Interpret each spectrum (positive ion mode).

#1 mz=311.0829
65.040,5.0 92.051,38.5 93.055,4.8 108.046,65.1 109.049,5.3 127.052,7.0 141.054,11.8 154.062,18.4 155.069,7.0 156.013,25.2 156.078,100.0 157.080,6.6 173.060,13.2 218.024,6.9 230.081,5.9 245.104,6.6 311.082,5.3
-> [M+H]+ of C12H14N4O4S, probably Sulfadimethoxine, COc1cc(NS(=O)(=O)c2ccc(N)cc2)nc(OC)n1. Class: Benzene and substituted derivatives. Confidence 0.77. Eluted at 3.9 min.
Chance of each structure for C12H14N4O4S [M+H]+: Sulfadimethoxine, COc1cc(NS(=O)(=O)c2ccc(N)cc2)nc(OC)n1, p=77%; sulphamoprine, COc1cc(OC)nc(NS(=O)(=O)c2ccc(N)cc2)n1, p=9%; Sulfadoxine, COc1ncnc(NS(=O)(=O)c2ccc(N)cc2)c1OC, p=5%; not listed, p=9%
Annotated peaks: 65.040 C5H5+; 141.054 C7H9O3+ (loss of C5H6N4OS); 155.069 C8H11O3+ (loss of C4H4N4OS); 156.013 C6H6NO2S+ from *S(=O)(=O)c1ccc(N)cc1; 218.024 C6H8N3O4S+ from *S(=O)(=O)Nc1cc(OC)nc(OC)n1; 245.104 C12H13N4O2+ (loss of H2O2S); 311.082 C12H15N4O4S+ precursor

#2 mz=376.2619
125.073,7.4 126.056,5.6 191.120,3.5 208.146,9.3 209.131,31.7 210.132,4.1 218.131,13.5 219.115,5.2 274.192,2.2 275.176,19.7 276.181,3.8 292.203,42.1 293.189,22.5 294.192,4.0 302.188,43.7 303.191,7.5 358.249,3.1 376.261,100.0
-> [M+H]+ of C21H33N3O3, probably CC(C)(C)C(=O)Nc1cc(NC(=O)C(C)(C)C)cc(NC(=O)C(C)(C)C)c1. Confidence 0.71. Eluted at 5.6 min.
Chance of each structure for C21H33N3O3 [M+H]+: CC(C)(C)C(=O)Nc1cc(NC(=O)C(C)(C)C)cc(NC(=O)C(C)(C)C)c1, p=71%; not listed, p=29%
Annotated peaks: 125.073 C6H9N2O+; 126.056 C6H8NO2+; 191.120 C11H15N2O+ (loss of C10H19NO2); 209.131 C11H17N2O2+ (loss of C10H17NO); 219.115 C12H15N2O2+ (loss of C9H19NO); 274.192 C16H24N3O+ (loss of C5H10O2); 275.176 C16H23N2O2+ from *c1cc(NC(=O)C(C)(C)C)cc(NC(=O)C(C)(C)C)c1; 302.188 C17H24N3O2+ (loss of C4H10O); 358.249 C21H32N3O2+ (loss of H2O); 376.261 C21H34N3O3+ precursor

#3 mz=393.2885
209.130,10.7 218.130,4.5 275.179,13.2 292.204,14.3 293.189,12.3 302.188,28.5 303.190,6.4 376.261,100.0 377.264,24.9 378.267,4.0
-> [M+NH4]+ of C21H33N3O3; best candidate, uncertain: CC(C)(C)C(=O)Nc1cc(NC(=O)C(C)(C)C)cc(NC(=O)C(C)(C)C)c1. Confidence 0.67. Eluted at 5.6 min.
Chance of each structure for C21H33N3O3 [M+NH4]+: CC(C)(C)C(=O)Nc1cc(NC(=O)C(C)(C)C)cc(NC(=O)C(C)(C)C)c1, p=67%; N-[3,5-bis(2-methylbutanoylamino)phenyl]-2-methylbutanamide, CCC(C)C(=O)Nc1cc(NC(=O)C(C)CC)cc(NC(=O)C(C)CC)c1, p=5%; not listed, p=28%
Annotated peaks: 292.204 C16H26N3O2+ (loss of C5H11NO); 376.261 C21H34N3O3+ (loss of NH3)

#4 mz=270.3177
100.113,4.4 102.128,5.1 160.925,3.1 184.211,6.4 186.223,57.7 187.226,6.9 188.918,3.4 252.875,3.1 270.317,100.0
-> Best ion formula, uncertain: C18H40N+. This scan alone may not settle the call. Confidence 0.87. Eluted at 6.2 min.
Annotated peaks: 100.113 C6H14N+ (loss of C12H26); 102.128 C6H16N+ (loss of C12H24); 186.223 C12H28N+ (loss of C6H12); 270.317 C18H40N+ precursor

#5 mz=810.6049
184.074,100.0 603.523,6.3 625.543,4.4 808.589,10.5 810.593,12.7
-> C46H85NO8P+; most likely C46H84NO8P as [M+H]+. No structure assigned. Confidence 0.81. Eluted at 6.5 min.

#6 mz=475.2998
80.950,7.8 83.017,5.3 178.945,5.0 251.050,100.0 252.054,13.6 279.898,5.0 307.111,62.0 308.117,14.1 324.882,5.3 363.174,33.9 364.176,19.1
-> C28H44O4P+; most likely C28H43O4P as [M+H]+. No structure assigned. Confidence 0.88. Eluted at 7.7 min.
Chance of each structure for C28H43O4P [M+H]+: bis(2,4-ditert-butylphenyl) hydrogen phosphate, CC(C)(C)c1ccc(OP(=O)(O)Oc2ccc(C(C)(C)C)cc2C(C)(C)C)c(C(C)(C)C)c1, p=30%; bis(2,6-ditert-butylphenyl) hydrogen phosphate, CC(C)(C)c1cccc(C(C)(C)C)c1OP(=O)(O)Oc1c(C(C)(C)C)cccc1C(C)(C)C, p=7%; CC(C)(C)CC(C)(C)c1ccc(OP(=O)(O)Oc2ccc(C(C)(C)CC(C)(C)C)cc2)cc1, p=4%; bis(3,5-ditert-butylphenyl) hydrogen phosphate, CC(C)(C)c1cc(OP(=O)(O)Oc2cc(C(C)(C)C)cc(C(C)(C)C)c2)cc(C(C)(C)C)c1, p=3%; not listed, p=56%
Annotated peaks: 307.111 C16H20O4P+ (loss of C12H24); 363.174 C20H28O4P+ (loss of C8H16)

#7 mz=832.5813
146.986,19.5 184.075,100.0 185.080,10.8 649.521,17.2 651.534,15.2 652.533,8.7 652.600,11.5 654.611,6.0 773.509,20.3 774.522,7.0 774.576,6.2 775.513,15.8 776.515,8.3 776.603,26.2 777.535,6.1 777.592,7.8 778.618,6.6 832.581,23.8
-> Best ion formula, uncertain: C46H84NNaO8P+. Confidence 0.61. Eluted at 7.9 min.
Annotated peaks: 146.986 C4H4O4P+; 773.509 C43H75NaO8P+ (loss of C3H9N); 776.515 C42H76NNaO8P+ (loss of C4H8); 832.581 C46H84NNaO8P+ precursor

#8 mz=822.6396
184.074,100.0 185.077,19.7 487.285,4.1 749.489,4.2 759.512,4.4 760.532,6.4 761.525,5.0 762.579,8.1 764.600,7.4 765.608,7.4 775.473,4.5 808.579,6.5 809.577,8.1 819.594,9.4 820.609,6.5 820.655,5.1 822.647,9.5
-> Best ion formula, uncertain: C48H89NO7P+. Confidence 0.56. Eluted at 8.5 min.
Annotated peaks: 487.285 C25H44O7P+; 762.579 C45H81NO6P+ (loss of C3H8O); 764.600 C45H83NO6P+ (loss of C3H6O); 765.608 C46H86O6P+ (loss of C2H3NO)

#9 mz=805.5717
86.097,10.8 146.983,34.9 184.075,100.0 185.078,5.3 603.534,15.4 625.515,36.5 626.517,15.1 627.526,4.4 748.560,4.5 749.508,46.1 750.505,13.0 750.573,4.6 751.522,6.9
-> Best ion formula, uncertain: C42H82N2O10P+. This scan alone may not settle the call. Confidence 0.80. Eluted at 8.5 min.
Annotated peaks: 86.097 C5H12N+; 146.983 C4H4O4P+; 749.508 C38H74N2O10P+ (loss of C4H8); 751.522 C38H76N2O10P+ (loss of C4H6)

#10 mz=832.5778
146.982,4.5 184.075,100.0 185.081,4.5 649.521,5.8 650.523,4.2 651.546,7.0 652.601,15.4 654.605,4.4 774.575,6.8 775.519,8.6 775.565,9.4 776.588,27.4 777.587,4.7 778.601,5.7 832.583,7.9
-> C48H83NO8P+; most likely C48H82NO8P as [M+H]+. No structure assigned. Class: Glycerophospholipids. Confidence 0.83. Eluted at 8.6 min.
Annotated peaks: 185.081 C9H13O4+; 774.575 C46H81NO6P+ (loss of C2H2O2); 775.519 C45H76O8P+ (loss of C3H7N); 775.565 C46H80O7P+ (loss of C2H3NO); 776.588 C46H83NO6P+ (loss of C2O2); 777.587 C46H82O7P+ (loss of C2HNO); 832.583 C48H83NO8P+ precursor

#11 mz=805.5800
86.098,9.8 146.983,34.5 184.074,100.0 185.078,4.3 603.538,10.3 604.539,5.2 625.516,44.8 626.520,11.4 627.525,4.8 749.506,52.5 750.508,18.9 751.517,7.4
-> Best ion formula, uncertain: C42H82N2O10P+. This scan alone may not settle the call. Confidence 0.68. Eluted at 8.9 min.
Annotated peaks: 86.098 C5H12N+; 146.983 C4H4O4P+; 604.539 C35H75NO4P+; 749.506 C38H74N2O10P+ (loss of C4H8); 751.517 C38H76N2O10P+ (loss of C4H6)

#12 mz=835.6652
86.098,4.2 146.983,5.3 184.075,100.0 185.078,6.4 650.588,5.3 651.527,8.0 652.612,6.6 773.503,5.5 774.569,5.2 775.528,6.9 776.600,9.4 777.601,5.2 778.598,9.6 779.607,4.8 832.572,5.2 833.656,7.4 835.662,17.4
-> Probably SM 44:5;O2, C49H91N2O6P, as [M+H]+. Confidence 0.74. Eluted at 9.0 min.
Annotated peaks: 86.098 C5H12N+; 146.983 C4H4O4P+; 184.075 C12H10NO+; 776.600 C46H83NO6P+ (loss of C3H9N); 779.607 C45H84N2O6P+ (loss of C4H8)

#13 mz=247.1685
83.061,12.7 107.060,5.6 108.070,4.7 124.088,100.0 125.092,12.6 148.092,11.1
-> Best ion formula, uncertain: C12H19N6+. Confidence 0.74. Eluted at 9.2 min.
Annotated peaks: 83.061 C4H7N2+ (loss of C8H12N4); 107.060 C6H7N2+ (loss of C6H12N4); 124.088 C6H10N3+ (loss of C6H9N3)

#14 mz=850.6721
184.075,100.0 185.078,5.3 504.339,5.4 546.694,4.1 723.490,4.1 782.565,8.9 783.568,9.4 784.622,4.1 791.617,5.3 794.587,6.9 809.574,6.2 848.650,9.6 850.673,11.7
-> C50H93NO7P+; most likely C50H92NO7P as [M+H]+. No structure assigned. This scan alone may not settle the call. Confidence 0.70. Eluted at 9.4 min.
Annotated peaks: 504.339 C26H51NO6P+; 784.622 C45H87NO7P+ (loss of C5H6); 850.673 C50H93NO7P+ precursor

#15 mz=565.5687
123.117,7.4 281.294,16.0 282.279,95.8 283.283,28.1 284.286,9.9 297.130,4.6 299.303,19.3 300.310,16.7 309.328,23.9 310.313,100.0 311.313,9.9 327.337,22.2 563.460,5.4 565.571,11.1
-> [M+H]+ of C36H72N2O2; probably N-[2-(hexadecanoylamino)ethyl]octadecanamide, CCCCCCCCCCCCCCCCCC(=O)NCCNC(=O)CCCCCCCCCCCCCCC or a near isomer. Class: Fatty Acyls. Confidence 0.73. Eluted at 9.7 min.
Chance of each structure for C36H72N2O2 [M+H]+: N-[2-(hexadecanoylamino)ethyl]octadecanamide, CCCCCCCCCCCCCCCCCC(=O)NCCNC(=O)CCCCCCCCCCCCCCC, p=73%; not listed, p=27%
Annotated peaks: 123.117 C9H15+; 281.294 C18H37N2+; 282.279 C18H36NO+; 299.303 C18H39N2O+; 309.328 C20H41N2+; 310.313 C20H40NO+; 327.337 C20H43N2O+; 565.571 C36H73N2O2+ precursor

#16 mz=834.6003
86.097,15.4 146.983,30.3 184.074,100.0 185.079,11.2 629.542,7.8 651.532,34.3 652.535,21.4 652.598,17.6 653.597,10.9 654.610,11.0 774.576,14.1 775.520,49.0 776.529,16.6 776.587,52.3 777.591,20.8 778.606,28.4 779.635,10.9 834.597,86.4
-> Probably PC 40:6, C48H84NO8P, as [M+H]+. Confidence 0.87. Eluted at 9.9 min.
Annotated peaks: 86.097 C5H12N+; 146.983 C4H4O4P+; 774.576 C46H81NO6P+ (loss of C2H4O2); 775.520 C45H76O8P+ (loss of C3H9N); 776.529 C44H75NO8P+ (loss of C4H10); 776.587 C46H83NO6P+ (loss of C2H2O2); 778.606 C46H85NO6P+ (loss of C2O2); 834.597 C48H85NO8P+ precursor

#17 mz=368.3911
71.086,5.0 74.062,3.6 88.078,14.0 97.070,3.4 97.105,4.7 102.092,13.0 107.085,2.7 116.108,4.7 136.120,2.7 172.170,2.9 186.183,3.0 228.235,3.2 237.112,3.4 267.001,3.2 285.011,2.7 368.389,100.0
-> Best ion formula, uncertain: C24H50NO+. This scan alone may not settle the call. Eluted at 10.4 min.

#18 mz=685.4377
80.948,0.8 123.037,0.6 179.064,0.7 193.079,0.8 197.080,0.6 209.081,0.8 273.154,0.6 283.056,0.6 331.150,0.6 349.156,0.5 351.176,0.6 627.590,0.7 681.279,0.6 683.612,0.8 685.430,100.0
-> Composition C42H63NaO4P+; not identified further. This ion alone may not settle the call. Eluted at 11.2 min.

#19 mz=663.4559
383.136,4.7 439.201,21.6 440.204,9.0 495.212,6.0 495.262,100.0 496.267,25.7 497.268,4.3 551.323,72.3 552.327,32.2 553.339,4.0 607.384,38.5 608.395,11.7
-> [M+H]+ of C42H63O4P, probably Tris(2,4-di-tert-butylphenyl)phosphate, CC(C)(C)c1ccc(OP(=O)(Oc2ccc(C(C)(C)C)cc2C(C)(C)C)Oc2ccc(C(C)(C)C)cc2C(C)(C)C)c(C(C)(C)C)c1. Confidence 0.84. Eluted at 11.3 min.
Chance of each structure for C42H63O4P [M+H]+: Tris(2,4-di-tert-butylphenyl)phosphate, CC(C)(C)c1ccc(OP(=O)(Oc2ccc(C(C)(C)C)cc2C(C)(C)C)Oc2ccc(C(C)(C)C)cc2C(C)(C)C)c(C(C)(C)C)c1, p=84%; not listed, p=16%
Annotated peaks: 383.136 C22H24O4P+; 439.201 C26H32O4P+; 495.262 C30H40O4P+ (loss of C12H24); 551.323 C34H48O4P+ (loss of C8H16); 553.339 C34H50O4P+ (loss of C8H14); 607.384 C38H56O4P+ (loss of C4H8)

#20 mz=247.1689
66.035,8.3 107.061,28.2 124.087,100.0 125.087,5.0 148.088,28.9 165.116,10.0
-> Best ion formula, uncertain: C12H19N6+. Confidence 0.74. Eluted at 11.3 min.
Annotated peaks: 66.035 C4H4N+ (loss of C8H15N5); 107.061 C6H7N2+ (loss of C6H12N4); 124.087 C6H10N3+ (loss of C6H9N3); 148.088 C8H10N3+ (loss of C4H9N3)

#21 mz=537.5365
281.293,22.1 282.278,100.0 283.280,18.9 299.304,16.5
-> Tentatively N-[2-(hexadecanoylamino)ethyl]hexadecanamide, CCCCCCCCCCCCCCCC(=O)NCCNC(=O)CCCCCCCCCCCCCCC or a related isomer (C34H68N2O2, [M+H]+). Confidence 0.67. Eluted at 11.4 min.
Chance of each structure for C34H68N2O2 [M+H]+: N-[2-(hexadecanoylamino)ethyl]hexadecanamide, CCCCCCCCCCCCCCCC(=O)NCCNC(=O)CCCCCCCCCCCCCCC, p=67%; not listed, p=33%
Annotated peaks: 281.293 C18H37N2+; 282.278 C18H36NO+; 299.304 C18H39N2O+

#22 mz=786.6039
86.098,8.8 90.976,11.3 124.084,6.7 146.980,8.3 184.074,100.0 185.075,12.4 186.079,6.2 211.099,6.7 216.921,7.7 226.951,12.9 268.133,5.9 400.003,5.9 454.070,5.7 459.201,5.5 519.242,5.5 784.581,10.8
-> Best ion formula, uncertain: C44H85NO8P+. This scan alone may not settle the call. Confidence 0.82. Eluted at 12.0 min.
Annotated peaks: 86.098 C5H12N+

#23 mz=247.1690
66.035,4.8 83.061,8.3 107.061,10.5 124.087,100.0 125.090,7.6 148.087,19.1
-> Best ion formula, uncertain: C12H19N6+. Confidence 0.74. Eluted at 12.1 min.
Annotated peaks: 66.035 C4H4N+ (loss of C8H15N5); 83.061 C4H7N2+ (loss of C8H12N4); 107.061 C6H7N2+ (loss of C6H12N4); 124.087 C6H10N3+ (loss of C6H9N3); 148.087 C8H10N3+ (loss of C4H9N3)

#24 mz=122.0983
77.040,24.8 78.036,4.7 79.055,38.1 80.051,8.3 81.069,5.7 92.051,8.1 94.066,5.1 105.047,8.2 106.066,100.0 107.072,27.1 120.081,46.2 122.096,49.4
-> C8H12N+; most likely C8H11N as [M+H]+. No structure assigned. Confidence 0.88. Eluted at 12.1 min.
Chance of each structure for C8H11N [M+H]+: 2,4,6-Trimethylpyridine, Cc1cc(C)nc(C)c1, p=25%; 2,4-Dimethylaniline, Cc1ccc(N)c(C)c1, p=7%; N,N-Dimethylaniline, CN(C)c1ccccc1, p=4%; not listed, p=64%
Annotated peaks: 77.040 C6H5+ (loss of C2H7N); 79.055 C6H7+ (loss of C2H5N); 80.051 C5H6N+ (loss of C3H6); 81.069 C6H9+ (loss of C2H3N); 92.051 C6H6N+ (loss of C2H6); 94.066 C6H8N+ (loss of C2H4); 106.066 C7H8N+ (loss of CH4); 122.096 C8H12N+ precursor

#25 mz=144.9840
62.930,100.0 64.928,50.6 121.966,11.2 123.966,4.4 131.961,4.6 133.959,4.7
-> Likely inorganic or metal-containing ion. Confidence 0.80. Eluted at 12.1 min.

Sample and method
MS platform: maXis
Run details: run type: blank
Study: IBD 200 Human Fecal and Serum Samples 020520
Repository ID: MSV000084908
